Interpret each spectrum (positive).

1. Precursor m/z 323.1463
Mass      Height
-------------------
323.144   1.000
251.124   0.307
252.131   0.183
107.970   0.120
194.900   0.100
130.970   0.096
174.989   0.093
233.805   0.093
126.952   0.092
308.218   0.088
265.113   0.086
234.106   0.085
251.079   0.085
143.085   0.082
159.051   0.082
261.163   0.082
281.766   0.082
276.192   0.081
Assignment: Losses from the precursor: C6H12O6 to 143.085. Retention 18.2 min.

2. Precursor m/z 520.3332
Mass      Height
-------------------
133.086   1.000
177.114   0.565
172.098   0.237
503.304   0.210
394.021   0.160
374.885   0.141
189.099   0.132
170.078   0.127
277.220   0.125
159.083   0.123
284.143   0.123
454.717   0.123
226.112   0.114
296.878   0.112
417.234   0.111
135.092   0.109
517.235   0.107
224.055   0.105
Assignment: Best ion formula, uncertain: C22H50NO12+. Estimated probability 0.74. Retention 13.4 min.
Peak assignments: 503.304 = C22H47O12+ loss of NH3 | 417.234 = C17H37O11+ | 224.055 = C10H10NO5+ | 177.114 = C8H17O4+ | 172.098 = C8H14NO3+ | 133.086 = C6H13O3+

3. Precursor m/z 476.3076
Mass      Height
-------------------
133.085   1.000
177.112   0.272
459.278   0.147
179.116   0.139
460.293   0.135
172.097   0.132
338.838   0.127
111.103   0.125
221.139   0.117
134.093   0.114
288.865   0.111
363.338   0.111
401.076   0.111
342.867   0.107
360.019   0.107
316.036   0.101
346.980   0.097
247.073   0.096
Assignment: [M+NH4]+ of C20H42O11; best candidate, uncertain: decaethylene glycol, OCCOCCOCCOCCOCCOCCOCCOCCOCCOCCO. Estimated probability 0.63. Retention 13.4 min.
Peak assignments: 459.278 = C20H43O11+ loss of NH3 | 221.139 = C10H21O5+ | 177.112 = C8H17O4+ | 172.097 = C8H14NO3+ | 133.085 = C6H13O3+
Possible structures for C20H42O11 [M+NH4]+ (probability): decaethylene glycol, OCCOCCOCCOCCOCCOCCOCCOCCOCCOCCO (63%) | something else (37%)

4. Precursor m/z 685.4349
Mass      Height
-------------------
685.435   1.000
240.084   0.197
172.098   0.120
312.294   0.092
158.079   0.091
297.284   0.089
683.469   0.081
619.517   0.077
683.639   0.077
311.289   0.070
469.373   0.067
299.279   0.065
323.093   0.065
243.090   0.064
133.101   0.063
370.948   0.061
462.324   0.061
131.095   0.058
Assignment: Best ion formula, uncertain: C42H63NaO4P+. This ion alone may not settle the call. Retention 14.9 min.

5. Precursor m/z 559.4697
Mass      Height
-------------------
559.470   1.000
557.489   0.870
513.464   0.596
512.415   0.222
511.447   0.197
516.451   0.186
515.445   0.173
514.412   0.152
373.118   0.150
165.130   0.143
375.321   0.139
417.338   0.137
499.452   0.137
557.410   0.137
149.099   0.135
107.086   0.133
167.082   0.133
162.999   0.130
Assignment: Losses from the precursor: C2H7N to 514.412, CH2O2 to 513.464, C2H4O2 to 499.452. Retention 15.0 min.

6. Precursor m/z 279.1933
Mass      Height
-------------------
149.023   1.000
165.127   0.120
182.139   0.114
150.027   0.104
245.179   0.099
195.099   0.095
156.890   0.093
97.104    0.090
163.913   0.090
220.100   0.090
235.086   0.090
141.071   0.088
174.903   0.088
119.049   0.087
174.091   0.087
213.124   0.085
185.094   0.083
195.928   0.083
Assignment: Ranked ion formulas (unconfirmed): C17H27O3+, score 0.11. Retention 18.4 min.

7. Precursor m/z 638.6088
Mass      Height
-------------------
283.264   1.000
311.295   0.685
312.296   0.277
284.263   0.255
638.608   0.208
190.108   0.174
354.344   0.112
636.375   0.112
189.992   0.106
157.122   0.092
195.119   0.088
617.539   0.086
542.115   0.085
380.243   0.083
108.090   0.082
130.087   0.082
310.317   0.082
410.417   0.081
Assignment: Best ion formula, uncertain: C40H80NO4+. Estimated probability 0.54. Retention 15.0 min.
Peak assignments: 638.608 = C40H80NO4+ (precursor) | 311.295 = C20H39O2+ | 283.264 = C18H35O2+ | 190.108 = C8H16NO4+ | 157.122 = C9H17O2+ | 130.087 = C6H12NO2+

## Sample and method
Mass spectrometer: maXis
Sample metadata: run type: blank
Data set: Cave Bacteria Metabolic Profiling
